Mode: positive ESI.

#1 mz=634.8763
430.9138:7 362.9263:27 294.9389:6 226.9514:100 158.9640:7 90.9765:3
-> Likely inorganic or metal-containing ion. Confidence 0.80. Collision energy 20.

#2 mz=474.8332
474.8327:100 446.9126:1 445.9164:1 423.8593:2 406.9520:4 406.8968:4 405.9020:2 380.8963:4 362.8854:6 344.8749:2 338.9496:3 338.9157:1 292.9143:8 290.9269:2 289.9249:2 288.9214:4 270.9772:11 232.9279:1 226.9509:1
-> Likely inorganic or metal-containing ion. Confidence 0.65. Collision energy 10.

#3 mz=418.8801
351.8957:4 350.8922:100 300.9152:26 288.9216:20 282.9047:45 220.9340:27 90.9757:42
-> Likely inorganic or metal-containing ion. Confidence 0.80. Collision energy 20.

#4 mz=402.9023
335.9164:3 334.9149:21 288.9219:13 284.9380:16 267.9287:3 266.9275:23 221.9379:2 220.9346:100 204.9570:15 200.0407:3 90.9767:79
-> Likely inorganic or metal-containing ion. Confidence 0.80. Collision energy 25.

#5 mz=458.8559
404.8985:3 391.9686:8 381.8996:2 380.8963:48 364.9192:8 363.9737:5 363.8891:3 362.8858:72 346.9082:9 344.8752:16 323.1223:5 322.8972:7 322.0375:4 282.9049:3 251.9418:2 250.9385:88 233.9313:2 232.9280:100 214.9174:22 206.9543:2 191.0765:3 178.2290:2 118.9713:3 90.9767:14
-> Likely inorganic or metal-containing ion. Confidence 0.80. Collision energy 25.

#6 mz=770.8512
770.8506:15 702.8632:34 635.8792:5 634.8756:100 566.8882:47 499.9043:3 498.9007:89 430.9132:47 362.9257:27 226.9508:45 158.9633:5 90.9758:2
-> Likely salt cluster ion: C11H7O18F6Na10+. Confidence 0.90. Collision energy 10.

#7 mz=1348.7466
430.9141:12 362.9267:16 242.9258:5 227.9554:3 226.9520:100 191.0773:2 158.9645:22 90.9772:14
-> Likely salt cluster ion: C19H3O21F27Na10K+. Confidence 0.52. Collision energy 20.

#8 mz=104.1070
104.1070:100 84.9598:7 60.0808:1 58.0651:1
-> Assigned ions: 60.0808 C3H10N+, 58.0651 C3H8N+. Ion formula C5H14NO+; adduct and structure open. Collision energy 10.

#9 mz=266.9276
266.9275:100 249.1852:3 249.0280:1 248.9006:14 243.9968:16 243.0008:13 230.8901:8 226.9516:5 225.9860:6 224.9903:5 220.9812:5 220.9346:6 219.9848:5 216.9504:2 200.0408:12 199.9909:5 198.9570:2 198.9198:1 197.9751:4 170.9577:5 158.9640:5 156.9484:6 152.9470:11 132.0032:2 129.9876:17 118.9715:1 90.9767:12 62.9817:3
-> Likely inorganic or metal-containing ion. Confidence 0.65. Collision energy 10.

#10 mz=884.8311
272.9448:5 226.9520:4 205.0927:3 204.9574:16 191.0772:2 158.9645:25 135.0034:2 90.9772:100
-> Likely salt cluster ion: C12H23O24S2PNa7K2+. Confidence 0.80. Collision energy 50.

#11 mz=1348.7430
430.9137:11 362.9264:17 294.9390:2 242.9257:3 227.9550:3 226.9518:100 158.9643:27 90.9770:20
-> Likely salt cluster ion: C19H3O21F27Na10K+. Confidence 0.52. Collision energy 25.

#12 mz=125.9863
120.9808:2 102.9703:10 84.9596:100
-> Likely calcium adduct ion: CaC3H4NO2+. Confidence 0.89. Collision energy 10.

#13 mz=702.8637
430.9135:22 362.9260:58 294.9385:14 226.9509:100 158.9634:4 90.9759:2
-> Likely salt cluster ion: C7H14O21P2Na9+. A better scan would help confirm this. Confidence 0.80. Collision energy 25.

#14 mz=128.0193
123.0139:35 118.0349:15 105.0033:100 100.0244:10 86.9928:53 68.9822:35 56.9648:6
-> Likely magnesium adduct ion: MgC3H6NO3+. Confidence 0.73. Collision energy 50.

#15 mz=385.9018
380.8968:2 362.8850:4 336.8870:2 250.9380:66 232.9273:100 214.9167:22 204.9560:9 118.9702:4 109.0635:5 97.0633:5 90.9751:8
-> Likely inorganic or metal-containing ion. Confidence 0.80. Collision energy 25.

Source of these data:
Source given for the study: Homo sapiens
Dataset: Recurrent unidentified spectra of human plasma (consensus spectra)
